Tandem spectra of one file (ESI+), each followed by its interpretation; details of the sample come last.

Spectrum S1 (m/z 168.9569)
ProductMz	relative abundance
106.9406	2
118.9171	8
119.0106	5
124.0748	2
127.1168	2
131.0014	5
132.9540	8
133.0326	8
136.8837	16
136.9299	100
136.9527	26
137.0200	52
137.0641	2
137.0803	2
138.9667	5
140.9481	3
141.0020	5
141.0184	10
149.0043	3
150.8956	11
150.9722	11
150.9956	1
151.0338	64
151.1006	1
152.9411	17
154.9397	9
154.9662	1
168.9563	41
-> Likely inorganic or metal-containing ion. A better scan would help confirm this. Retention time: 3.9 min.

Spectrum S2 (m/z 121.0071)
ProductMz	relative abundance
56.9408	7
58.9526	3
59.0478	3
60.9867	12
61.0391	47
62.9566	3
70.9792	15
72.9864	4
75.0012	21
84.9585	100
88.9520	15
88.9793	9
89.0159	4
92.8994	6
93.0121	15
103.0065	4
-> Likely inorganic or metal-containing ion. A better scan would help confirm this. Retention time: 4.0 min.

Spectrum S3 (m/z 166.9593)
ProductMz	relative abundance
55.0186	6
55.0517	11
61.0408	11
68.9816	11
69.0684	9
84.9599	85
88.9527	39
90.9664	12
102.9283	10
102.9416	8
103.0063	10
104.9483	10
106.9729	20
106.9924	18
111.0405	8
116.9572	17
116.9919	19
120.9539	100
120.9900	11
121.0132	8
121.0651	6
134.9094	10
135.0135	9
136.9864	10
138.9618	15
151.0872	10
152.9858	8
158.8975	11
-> Likely inorganic or metal-containing ion. A better scan would help confirm this. Retention time: 3.8 min.

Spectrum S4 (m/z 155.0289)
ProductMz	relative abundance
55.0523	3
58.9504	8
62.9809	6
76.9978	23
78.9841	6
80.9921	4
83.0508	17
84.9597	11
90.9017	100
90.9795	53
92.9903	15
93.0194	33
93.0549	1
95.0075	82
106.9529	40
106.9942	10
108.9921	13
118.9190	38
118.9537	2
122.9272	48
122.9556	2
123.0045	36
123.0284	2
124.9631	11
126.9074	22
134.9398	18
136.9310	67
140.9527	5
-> Likely inorganic or metal-containing ion. A better scan would help confirm this. Retention time: 3.9 min.

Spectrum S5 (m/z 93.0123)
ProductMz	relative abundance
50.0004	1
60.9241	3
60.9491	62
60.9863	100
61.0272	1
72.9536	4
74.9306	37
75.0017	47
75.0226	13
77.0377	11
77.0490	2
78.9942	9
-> Tentative composition CH5N2OS+. This spectrum alone may not be enough to confirm it. Retention time: 3.8 min.
Candidates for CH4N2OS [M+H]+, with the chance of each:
- hydroxythiourea, NC(=S)NO: 0.07
- diazenyl-methyl-oxidosulfanium, C[S+]([O-])N=N: 0.05
- not listed: 0.88

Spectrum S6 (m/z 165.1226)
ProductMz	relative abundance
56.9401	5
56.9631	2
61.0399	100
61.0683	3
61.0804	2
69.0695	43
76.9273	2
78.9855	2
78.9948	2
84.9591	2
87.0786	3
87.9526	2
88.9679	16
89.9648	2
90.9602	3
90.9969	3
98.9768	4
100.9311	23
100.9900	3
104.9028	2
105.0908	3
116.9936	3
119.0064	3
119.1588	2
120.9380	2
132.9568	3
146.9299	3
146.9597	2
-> Tentative composition C6H17N2O3+. Retention time: 3.8 min.
Peaks:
- 69.0695 C5H9+ loss of CH8N2O3

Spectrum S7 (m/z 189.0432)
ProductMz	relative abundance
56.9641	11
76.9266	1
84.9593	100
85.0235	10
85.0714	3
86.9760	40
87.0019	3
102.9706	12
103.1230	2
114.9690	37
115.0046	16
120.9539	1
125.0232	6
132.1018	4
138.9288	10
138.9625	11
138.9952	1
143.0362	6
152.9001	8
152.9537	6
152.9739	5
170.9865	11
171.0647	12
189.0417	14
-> Likely calcium adduct ion: CaC6H13O4+. Retention time: 3.8 min.

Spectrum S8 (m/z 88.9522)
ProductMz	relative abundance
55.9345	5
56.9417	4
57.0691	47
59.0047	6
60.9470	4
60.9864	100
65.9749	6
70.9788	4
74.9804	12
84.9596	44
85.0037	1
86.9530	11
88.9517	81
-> Likely inorganic or metal-containing ion. Retention time: 3.9 min.

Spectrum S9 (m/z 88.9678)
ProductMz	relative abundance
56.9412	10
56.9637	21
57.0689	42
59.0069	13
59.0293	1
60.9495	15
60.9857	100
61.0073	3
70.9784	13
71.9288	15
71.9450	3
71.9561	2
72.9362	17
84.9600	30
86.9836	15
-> Likely inorganic or metal-containing ion. Retention time: 4.0 min.

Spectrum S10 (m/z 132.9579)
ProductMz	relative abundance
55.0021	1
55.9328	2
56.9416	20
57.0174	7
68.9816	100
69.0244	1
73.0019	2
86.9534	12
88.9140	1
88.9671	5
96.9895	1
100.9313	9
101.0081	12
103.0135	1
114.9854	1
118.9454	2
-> Likely inorganic or metal-containing ion. Retention time: 3.7 min.

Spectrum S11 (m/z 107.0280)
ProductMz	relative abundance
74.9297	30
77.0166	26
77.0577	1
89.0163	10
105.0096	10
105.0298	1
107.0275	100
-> Neutral losses: H2O to 89.0163, CH2O to 77.0166. Retention time: 3.9 min.

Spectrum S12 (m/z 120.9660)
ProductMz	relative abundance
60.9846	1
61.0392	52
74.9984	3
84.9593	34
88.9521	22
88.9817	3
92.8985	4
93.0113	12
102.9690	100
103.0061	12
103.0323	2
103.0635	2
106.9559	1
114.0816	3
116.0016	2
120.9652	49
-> Likely inorganic or metal-containing ion. Retention time: 3.9 min.

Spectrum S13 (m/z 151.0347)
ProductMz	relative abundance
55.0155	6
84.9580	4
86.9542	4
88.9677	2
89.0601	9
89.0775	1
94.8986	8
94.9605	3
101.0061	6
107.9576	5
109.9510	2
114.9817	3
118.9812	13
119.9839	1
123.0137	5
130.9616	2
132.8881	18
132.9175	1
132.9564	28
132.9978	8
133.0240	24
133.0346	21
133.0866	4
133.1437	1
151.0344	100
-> Neutral losses: H2O to 133.0240. Retention time: 3.7 min.

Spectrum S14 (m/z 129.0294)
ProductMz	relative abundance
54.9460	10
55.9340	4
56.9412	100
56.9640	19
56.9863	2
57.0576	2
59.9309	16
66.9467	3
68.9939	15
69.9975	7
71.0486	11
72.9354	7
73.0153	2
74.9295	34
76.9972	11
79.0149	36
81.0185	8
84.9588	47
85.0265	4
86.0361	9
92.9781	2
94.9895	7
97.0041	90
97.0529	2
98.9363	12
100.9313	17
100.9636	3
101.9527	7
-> Likely inorganic or metal-containing ion. A better scan would help confirm this. Retention time: 3.9 min.

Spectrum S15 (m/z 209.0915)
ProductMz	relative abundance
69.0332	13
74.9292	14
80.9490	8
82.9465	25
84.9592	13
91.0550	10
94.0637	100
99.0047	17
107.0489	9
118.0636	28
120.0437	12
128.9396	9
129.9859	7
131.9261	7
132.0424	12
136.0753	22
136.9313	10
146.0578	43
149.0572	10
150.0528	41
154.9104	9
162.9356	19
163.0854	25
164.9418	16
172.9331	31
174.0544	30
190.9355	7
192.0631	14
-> [M+H]+ of C10H12N2O3; best candidate, uncertain: Kynurenine, Nc1ccccc1C(=O)CC(N)C(=O)O. Retention time: 3.8 min.
Peaks:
- 192.0631 C10H10NO3+ loss of NH3
- 174.0544 C10H8NO2+ loss of H2O + NH3
- 163.0854 C9H11N2O+ loss of CH2O2
- 150.0528 C8H8NO2+ loss of C2H5NO
- 146.0578 C9H8NO+ loss of CH5NO2
- 136.0753 C8H10NO+ loss of C2H3NO2
- 132.0424 C8H6NO+ loss of C2H7NO2
- 120.0437 C7H6NO+ loss of C3H7NO2
- 118.0636 C8H8N+ loss of C2H5NO3
- 107.0489 C7H7O+ loss of C3H6N2O2
- 94.0637 C6H8N+ loss of C4H5NO3
- 91.0550 C7H7+ loss of C3H6N2O3
- 69.0332 C4H5O+ loss of C6H8N2O2
Candidates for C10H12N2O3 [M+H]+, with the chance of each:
- Kynurenine, Nc1ccccc1C(=O)CC(N)C(=O)O: 0.56
- not listed: 0.44

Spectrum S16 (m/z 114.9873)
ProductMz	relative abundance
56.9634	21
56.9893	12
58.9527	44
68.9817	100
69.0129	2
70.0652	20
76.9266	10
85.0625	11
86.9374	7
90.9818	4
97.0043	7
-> Likely inorganic or metal-containing ion. Retention time: 3.7 min.

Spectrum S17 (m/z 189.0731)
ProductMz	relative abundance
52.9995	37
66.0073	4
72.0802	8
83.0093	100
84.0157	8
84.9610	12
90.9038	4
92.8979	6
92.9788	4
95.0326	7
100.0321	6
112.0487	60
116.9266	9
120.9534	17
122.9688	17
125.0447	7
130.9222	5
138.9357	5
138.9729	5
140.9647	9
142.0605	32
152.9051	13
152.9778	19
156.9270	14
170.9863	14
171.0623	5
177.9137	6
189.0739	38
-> Candidate ion formulas, none certain: C6H14NaO5+ 0.14. Retention time: 4.0 min.

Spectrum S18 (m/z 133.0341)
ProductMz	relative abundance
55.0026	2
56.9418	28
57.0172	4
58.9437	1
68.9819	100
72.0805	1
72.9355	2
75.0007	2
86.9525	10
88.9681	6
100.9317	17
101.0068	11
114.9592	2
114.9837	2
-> Likely magnesium adduct ion: MgC3H9O4+. Retention time: 3.9 min.

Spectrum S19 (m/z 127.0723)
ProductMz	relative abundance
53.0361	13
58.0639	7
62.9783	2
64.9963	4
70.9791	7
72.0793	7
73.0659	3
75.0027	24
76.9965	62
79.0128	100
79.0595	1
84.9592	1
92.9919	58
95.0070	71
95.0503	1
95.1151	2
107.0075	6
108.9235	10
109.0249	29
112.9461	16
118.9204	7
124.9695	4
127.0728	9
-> Ion formula C5H12NaO2+; adduct and structure open. Another ion of the same compound would help confirm this. Much of the strong signal is not assigned to this ion. Retention time: 3.7 min.

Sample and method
Organism or sample type: Mus musculus
Mass spectrometer: 6545 Q-TOF LC/MS
This injection: latitude and longitude as deposited: 40.00 N, 83.02 W; extract: chloroform-methanol-water (1:3:1); health: ARDS; treatment: ARDS, LPS; material: bronchoalveolar lavage fluid
Dataset: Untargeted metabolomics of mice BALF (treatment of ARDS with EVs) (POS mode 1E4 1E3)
